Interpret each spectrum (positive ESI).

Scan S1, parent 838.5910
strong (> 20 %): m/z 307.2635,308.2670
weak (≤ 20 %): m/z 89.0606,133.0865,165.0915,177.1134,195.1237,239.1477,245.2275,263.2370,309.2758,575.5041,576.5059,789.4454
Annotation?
Ion formula probably C47H85NO9P+. This ion alone may not settle the call. Observed at 10.4 min.
Assigned peaks: m/z 195.1237 C8H19O5+ | m/z 575.5041 C37H67O4+

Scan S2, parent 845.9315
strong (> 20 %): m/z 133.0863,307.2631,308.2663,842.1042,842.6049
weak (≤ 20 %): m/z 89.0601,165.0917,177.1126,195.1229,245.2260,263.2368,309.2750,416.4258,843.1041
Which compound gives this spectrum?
Fragments with one fitting formula: 89.0601 C4H9O2+. Observed at 10.5 min.

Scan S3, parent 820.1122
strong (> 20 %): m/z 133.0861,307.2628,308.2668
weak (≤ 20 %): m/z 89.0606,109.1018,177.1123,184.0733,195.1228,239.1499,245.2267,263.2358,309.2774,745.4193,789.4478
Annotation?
Fragments with one fitting formula: 89.0606 C4H9O2+. Observed at 10.5 min.

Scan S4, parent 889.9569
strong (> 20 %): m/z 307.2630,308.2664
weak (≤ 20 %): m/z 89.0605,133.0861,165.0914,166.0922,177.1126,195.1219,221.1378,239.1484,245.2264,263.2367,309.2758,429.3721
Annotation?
Fragments with one fitting formula: 89.0605 C4H9O2+. Observed at 10.6 min.

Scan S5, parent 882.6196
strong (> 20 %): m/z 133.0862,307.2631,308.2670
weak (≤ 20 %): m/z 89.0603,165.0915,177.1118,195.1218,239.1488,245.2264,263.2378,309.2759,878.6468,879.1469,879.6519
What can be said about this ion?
Ion formula probably C47H90NNaO10P+. This ion alone may not settle the call. Observed at 10.6 min.
Assigned peaks: m/z 239.1488 C10H23O6+ | m/z 309.2759 C18H38NaO2+

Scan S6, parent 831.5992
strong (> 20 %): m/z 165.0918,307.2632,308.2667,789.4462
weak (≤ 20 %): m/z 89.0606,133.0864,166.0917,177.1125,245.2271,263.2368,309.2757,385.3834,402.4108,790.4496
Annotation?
Fragments with one fitting formula: 89.0606 C4H9O2+. Observed at 10.6 min.

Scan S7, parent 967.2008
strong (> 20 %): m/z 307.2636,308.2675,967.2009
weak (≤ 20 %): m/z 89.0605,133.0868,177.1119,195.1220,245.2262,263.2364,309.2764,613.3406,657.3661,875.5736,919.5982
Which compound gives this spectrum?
Fragments with one fitting formula: 89.0605 C4H9O2+. Observed at 10.8 min.

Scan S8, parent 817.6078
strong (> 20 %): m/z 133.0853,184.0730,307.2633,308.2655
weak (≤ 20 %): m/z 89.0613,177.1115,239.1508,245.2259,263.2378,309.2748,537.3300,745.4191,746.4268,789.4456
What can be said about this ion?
Ion formula probably C44H86N2O9P+. This ion alone may not settle the call. Observed at 10.8 min.
Assigned peaks: m/z 184.0730 C5H15NO4P+ | m/z 537.3300 C25H50N2O8P+

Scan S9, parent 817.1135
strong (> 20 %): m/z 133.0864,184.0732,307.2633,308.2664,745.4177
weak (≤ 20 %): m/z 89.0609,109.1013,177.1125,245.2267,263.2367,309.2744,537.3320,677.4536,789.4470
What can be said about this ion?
Fragments with one fitting formula: 109.1013 C8H13+. Observed at 10.9 min.

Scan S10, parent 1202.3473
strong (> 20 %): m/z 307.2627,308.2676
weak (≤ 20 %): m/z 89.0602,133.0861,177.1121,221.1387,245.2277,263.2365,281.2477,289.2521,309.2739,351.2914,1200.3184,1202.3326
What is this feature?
Fragments with one fitting formula: 89.0602 C4H9O2+. Observed at 11.0 min.

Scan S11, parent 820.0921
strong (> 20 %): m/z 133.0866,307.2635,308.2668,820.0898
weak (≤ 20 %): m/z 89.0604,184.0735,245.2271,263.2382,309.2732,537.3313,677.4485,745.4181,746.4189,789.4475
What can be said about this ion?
Fragments with one fitting formula: 89.0604 C4H9O2+. Observed at 11.1 min.

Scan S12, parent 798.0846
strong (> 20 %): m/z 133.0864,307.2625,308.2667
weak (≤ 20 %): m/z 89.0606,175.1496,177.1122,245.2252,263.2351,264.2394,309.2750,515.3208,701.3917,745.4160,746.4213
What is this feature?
Fragments with one fitting formula: 89.0606 C4H9O2+. Observed at 11.1 min.

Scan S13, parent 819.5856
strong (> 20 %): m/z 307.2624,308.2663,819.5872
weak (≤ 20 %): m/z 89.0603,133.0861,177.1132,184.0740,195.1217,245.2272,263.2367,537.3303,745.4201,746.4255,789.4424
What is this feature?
Fragments with one fitting formula: 89.0603 C4H9O2+. Observed at 11.1 min.

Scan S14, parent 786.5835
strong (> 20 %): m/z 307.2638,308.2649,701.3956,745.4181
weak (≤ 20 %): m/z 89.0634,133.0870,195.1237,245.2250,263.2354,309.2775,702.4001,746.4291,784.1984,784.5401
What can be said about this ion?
Unassigned. Observed at 11.2 min.

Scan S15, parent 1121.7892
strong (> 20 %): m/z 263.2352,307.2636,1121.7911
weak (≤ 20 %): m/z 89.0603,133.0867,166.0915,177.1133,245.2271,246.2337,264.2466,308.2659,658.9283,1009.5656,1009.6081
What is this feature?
Fragments with one fitting formula: 89.0603 C4H9O2+. Observed at 11.8 min.

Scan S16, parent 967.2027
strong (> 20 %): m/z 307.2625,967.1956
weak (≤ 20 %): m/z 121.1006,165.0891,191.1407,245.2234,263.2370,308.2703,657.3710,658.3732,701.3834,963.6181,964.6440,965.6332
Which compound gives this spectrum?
Fragments with one fitting formula: 121.1006 C9H13+. Observed at 12.0 min.

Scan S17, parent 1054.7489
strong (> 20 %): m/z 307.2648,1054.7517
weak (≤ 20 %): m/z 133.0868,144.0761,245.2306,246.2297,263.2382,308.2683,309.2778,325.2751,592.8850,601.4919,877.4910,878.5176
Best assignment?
Fragments with one fitting formula: 144.0761 C5H10N3O2+. Observed at 12.7 min.

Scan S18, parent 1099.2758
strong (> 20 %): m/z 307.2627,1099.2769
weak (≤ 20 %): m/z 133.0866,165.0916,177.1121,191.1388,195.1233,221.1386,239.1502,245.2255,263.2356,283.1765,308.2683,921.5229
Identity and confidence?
No confident match or formula. Observed at 13.1 min.

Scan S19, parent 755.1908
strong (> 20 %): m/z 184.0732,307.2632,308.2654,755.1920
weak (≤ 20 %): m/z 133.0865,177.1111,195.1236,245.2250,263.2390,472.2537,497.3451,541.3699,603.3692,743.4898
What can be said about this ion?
Not annotated. Observed at 13.2 min.

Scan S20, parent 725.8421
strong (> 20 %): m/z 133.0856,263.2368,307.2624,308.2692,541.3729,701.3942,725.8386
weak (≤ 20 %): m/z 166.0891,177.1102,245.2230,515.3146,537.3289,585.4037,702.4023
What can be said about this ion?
No annotation. Observed at 13.2 min.

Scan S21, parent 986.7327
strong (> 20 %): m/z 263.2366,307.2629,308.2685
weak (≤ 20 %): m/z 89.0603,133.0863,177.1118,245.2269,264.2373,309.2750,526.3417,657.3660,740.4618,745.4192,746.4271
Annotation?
Fragments with one fitting formula: 89.0603 C4H9O2+. Observed at 13.2 min.

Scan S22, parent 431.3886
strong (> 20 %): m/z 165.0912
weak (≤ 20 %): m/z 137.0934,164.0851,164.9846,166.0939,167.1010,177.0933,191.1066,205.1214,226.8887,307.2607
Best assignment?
Candidate ion formulas, none certain: C29H51O2+ (36% of fragment height). Observed at 13.5 min.

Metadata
Source given for the study: food metagenome
Acquired on: maXis
Study design: A broad survey of food and beverage samples (plant, animal, fungal, complex foods and drinks) profiled by untargeted LC-MS/MS after a standard ethanol extraction. The design is a reference catalogue of many food types rather than a controlled intervention.
Method: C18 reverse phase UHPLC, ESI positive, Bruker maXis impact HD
Food category: beverage_nonalcoholic
Material: beverage
Extract: ethanol-water (9:1)
Setting: liquid
Dataset: GFOP - Food - Beverage - Data set 1
